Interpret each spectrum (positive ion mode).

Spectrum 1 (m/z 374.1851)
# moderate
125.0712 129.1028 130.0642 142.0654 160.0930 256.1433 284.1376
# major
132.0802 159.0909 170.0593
By mass alone: 142.0654 C10H8N+, 129.1028 C6H13N2O+, 125.0712 C6H9N2O+. It comes off at 4.1 min.

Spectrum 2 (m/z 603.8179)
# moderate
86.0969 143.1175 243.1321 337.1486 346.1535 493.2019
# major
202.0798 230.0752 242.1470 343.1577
By mass alone: 86.0969 C5H12N+. It comes off at 3.6 min.

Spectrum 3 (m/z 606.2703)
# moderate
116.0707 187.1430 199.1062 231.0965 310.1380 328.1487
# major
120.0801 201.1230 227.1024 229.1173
By mass alone: 116.0707 C5H10NO2+. It comes off at 4.0 min.

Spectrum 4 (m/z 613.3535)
# moderate
183.1138 [C9H15N2O2+] 197.1273 [C8H15N5O+•] 296.1935 [C10H26N5O5+] 408.2276
# major
86.0975 [C5H12N+] 187.1441 [C9H19N2O2+] 215.1392 [C10H19N2O3+] 324.1892 [C11H26N5O6+] 407.2270 425.2373 [C15H33N6O8+]
Likely formula C28H48N6O9 ([M+H]+, ion C28H49N6O9+). It comes off at 4.1 min.

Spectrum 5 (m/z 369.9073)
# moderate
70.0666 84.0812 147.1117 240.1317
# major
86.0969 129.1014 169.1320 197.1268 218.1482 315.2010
By mass alone: 86.0969 C5H12N+, 84.0812 C5H10N+. It comes off at 3.6 min.

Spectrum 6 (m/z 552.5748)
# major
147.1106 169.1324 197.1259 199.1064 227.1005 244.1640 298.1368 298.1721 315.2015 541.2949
Unknown. It comes off at 3.7 min.

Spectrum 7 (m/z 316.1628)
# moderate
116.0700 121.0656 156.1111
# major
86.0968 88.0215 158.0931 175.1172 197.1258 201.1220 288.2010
By mass alone: 121.0656 C8H9O+, 86.0968 C5H12N+. It comes off at 3.6 min.

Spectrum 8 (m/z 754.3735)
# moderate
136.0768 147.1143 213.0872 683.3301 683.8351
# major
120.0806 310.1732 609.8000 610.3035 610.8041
By mass alone: 120.0806 C8H10N+. It comes off at 4.1 min.

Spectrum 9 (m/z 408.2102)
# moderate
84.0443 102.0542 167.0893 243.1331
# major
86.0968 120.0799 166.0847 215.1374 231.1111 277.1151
By mass alone: 86.0968 C5H12N+, 84.0443 C4H6NO+. It comes off at 3.7 min.

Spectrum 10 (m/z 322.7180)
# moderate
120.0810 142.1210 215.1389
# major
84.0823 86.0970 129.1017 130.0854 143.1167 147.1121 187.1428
By mass alone: 120.0810 C8H10N+, 86.0970 C5H12N+. It comes off at 3.7 min.

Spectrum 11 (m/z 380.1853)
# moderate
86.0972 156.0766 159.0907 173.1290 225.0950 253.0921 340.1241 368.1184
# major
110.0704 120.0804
By mass alone: 173.1290 C8H17N2O2+, 156.0766 C6H10N3O2+, 120.0804 C8H10N+, 86.0972 C5H12N+. It comes off at 3.8 min.

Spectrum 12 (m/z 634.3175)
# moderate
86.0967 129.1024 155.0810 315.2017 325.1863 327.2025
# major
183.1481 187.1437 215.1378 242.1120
By mass alone: 129.1024 C6H13N2O+, 86.0967 C5H12N+. It comes off at 3.9 min.

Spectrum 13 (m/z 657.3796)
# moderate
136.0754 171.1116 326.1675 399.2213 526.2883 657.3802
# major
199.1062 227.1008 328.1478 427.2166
Unknown. It comes off at 3.9 min.

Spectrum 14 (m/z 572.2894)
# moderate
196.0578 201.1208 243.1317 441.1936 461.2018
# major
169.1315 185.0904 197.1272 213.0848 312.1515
Not annotated. It comes off at 3.6 min.

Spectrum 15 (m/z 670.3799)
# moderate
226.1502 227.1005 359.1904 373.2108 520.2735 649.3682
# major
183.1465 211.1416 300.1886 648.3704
Best ion formula, uncertain: C34H56NO12+. This spectrum alone may not be enough to confirm it. Some main peaks are unassigned, so the spectrum may be mixed. It comes off at 3.7 min.

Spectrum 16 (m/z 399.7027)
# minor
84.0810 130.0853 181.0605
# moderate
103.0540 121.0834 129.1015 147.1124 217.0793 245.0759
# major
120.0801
By mass alone: 147.1124 C6H15N2O2+, 103.0540 C8H7+, 84.0810 C5H10N+. It comes off at 3.7 min.

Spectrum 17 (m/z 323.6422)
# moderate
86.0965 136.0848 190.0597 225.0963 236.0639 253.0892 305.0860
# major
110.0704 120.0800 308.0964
By mass alone: 86.0965 C5H12N+. It comes off at 3.5 min.

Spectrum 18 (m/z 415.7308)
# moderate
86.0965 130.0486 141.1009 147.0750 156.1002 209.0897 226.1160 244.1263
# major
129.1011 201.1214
By mass alone: 86.0965 C5H12N+. It comes off at 3.5 min.

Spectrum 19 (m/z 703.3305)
# minor
86.0969 [C5H12N+] 229.1169 476.1868 588.2670 [C28H38N5O9+]
# moderate
345.1475 362.0999 399.1851 447.1891 475.1835 [C14H31N6O10S+]
# major
344.1438
Likely formula C30H50N6O11S ([M+H]+, ion C30H51N6O11S+). It comes off at 3.9 min.

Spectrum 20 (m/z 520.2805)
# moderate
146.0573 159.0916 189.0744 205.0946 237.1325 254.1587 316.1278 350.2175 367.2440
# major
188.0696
By mass alone: 159.0916 C10H11N2+. It comes off at 4.2 min.

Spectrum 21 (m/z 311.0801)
# minor
92.0500 [C6H6N+ from *c1ccc(N)cc1] 155.0685
# moderate
108.0447 [C6H6NO+] 154.0602 173.0576 218.0227 [C6H8N3O4S+ from *S(=O)(=O)Nc1cc(OC)nc(OC)n1] 245.1023 311.0797 [C12H15N4O4S+ (precursor)]
# major
156.0109 [C6H6NO2S+ from *S(=O)(=O)c1ccc(N)cc1] 156.0764 [C6H10N3O2+ from *Nc1cc(OC)nc(OC)n1]
[M+H]+ of C12H14N4O4S, probably Sulfadimethoxine, COc1cc(NS(=O)(=O)c2ccc(N)cc2)nc(OC)n1. Class: Benzene and substituted derivatives. It comes off at 4.3 min.
Candidates for C12H14N4O4S [M+H]+, with the chance of each: 0.79 Sulfadimethoxine, COc1cc(NS(=O)(=O)c2ccc(N)cc2)nc(OC)n1; 0.09 sulphamoprine, COc1cc(OC)nc(NS(=O)(=O)c2ccc(N)cc2)n1; 0.05 Sulfadoxine, COc1ncnc(NS(=O)(=O)c2ccc(N)cc2)c1OC; 0.07 not listed

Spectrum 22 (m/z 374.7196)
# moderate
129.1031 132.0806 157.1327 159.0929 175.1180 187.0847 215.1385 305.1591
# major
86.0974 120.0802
By mass alone: 132.0806 C9H10N+. It comes off at 3.9 min.

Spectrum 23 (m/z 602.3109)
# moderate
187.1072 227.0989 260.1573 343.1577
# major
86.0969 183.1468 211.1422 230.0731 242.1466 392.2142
By mass alone: 86.0969 C5H12N+. It comes off at 3.6 min.

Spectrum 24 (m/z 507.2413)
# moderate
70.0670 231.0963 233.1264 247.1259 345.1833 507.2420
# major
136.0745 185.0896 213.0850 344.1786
No confident match or formula. It comes off at 3.6 min.

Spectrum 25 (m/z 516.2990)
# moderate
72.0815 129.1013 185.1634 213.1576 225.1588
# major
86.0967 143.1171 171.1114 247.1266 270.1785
By mass alone: 86.0967 C5H12N+, 72.0815 C4H10N+. It comes off at 3.6 min.

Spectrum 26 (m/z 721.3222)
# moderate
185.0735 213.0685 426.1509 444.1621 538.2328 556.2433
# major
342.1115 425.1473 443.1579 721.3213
No confident match or formula. It comes off at 4.2 min.

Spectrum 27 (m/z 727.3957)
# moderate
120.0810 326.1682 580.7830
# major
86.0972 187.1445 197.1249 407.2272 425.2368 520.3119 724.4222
By mass alone: 120.0810 C8H10N+, 86.0972 C5H12N+. It comes off at 3.9 min.

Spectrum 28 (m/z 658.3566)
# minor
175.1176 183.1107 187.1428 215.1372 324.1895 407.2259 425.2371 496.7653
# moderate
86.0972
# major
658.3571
Not annotated. It comes off at 4.0 min.

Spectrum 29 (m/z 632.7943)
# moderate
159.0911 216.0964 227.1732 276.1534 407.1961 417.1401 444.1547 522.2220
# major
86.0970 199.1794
By mass alone: 86.0970 C5H12N+. It comes off at 3.8 min.

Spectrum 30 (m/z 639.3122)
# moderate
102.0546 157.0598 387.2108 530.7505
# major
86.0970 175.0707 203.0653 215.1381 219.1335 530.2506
By mass alone: 102.0546 C4H8NO2+, 86.0970 C5H12N+. It comes off at 3.9 min.

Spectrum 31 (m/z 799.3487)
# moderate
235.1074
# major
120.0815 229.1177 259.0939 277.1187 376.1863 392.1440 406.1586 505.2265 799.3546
By mass alone: 120.0815 C8H10N+. It comes off at 4.3 min.

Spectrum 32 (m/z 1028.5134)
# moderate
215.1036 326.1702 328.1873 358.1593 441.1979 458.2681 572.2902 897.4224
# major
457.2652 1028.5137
Best ion formula, uncertain: C45H74N9O18+. It comes off at 4.3 min.

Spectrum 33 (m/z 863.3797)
# moderate
216.0973 245.0796 358.1608 486.2174 602.2477 714.3286 863.3789 [C35H59N8O15S+ (precursor)]
# major
244.0914 [C13H14N3S+] 357.1757 601.2441
Best ion formula, uncertain: C35H59N8O15S+. It comes off at 4.0 min.

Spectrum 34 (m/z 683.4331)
# moderate
169.1331 [C9H17N2O+] 183.1483 311.2146 395.3011 570.3496 [C27H48N5O8+]
# major
197.1277 [C8H15N5O+•] 211.1437 [C11H19N2O2+] 310.2119 423.2956 [C21H43O8+] 683.4328 [C33H59N6O9+ (precursor)]
Likely formula C33H58N6O9 ([M+H]+, ion C33H59N6O9+). It comes off at 4.2 min.

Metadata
Source given for the study: food metagenome
Instrument: maXis
Preparation in this study: Ethanol-water (19:1) extraction using FoodOmics protocol; sulfadimethoxine internal standard; C18 reverse-phase UHPLC; Bruker maXis Impact HD, ESI positive, MS and MS/MS.
Sample metadata: material: ground meat; method: C18 RP-UHPLC, positive ESI, maXis Impact; strain: conventional ground beef; extract: ethanol-water (19:1)
Project: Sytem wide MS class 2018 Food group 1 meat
Keywords: meat, food, GFOP
